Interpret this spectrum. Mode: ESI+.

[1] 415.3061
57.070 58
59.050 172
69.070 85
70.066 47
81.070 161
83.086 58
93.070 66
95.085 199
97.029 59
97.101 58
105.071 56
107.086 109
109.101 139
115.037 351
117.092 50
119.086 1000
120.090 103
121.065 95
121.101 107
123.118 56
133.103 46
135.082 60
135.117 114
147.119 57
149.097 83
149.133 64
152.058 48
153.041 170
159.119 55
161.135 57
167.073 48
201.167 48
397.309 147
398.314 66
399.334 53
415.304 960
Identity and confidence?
Best ion formula, uncertain: C23H43O6+. Another ion of the same compound would help confirm this. Eluted at 5.3 min.
Peak formulas, by exact mass: m/z 57.070 C4H9+ | m/z 59.050 C3H7O+ | m/z 69.070 C5H9+ | m/z 81.070 C6H9+ | m/z 83.086 C6H11+ | m/z 93.070 C7H9+ | m/z 95.085 C7H11+ | m/z 97.029 C5H5O2+ | m/z 97.101 C7H13+ | m/z 105.071 C8H9+ | m/z 107.086 C8H11+ | m/z 109.101 C8H13+ | m/z 117.092 C6H13O2+ | m/z 119.086 C9H11+ | m/z 121.065 C8H9O+ | m/z 121.101 C9H13+ | m/z 135.117 C10H15+ | m/z 149.097 C10H13O+ | m/z 149.133 C11H17+ | m/z 153.041 C4H9O6+ | m/z 415.304 precursor

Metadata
Source: Mus musculus
Acquired on: Q-Exactive
Preparation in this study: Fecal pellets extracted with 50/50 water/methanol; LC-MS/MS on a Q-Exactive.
Material: feces
Setting: In chamber
Extract: 50/50 water/methanol
Dose: 4 weeks
Cage: 10
Medium: high-fat diet
Treatment: intermittent hypoxia (IHH)
Genotype: LDLR knockout
Time: collection 1
Latitude and longitude as deposited: 32.84 N, 117.26 W
Title: Mouse Fecal Metabolites
MassIVE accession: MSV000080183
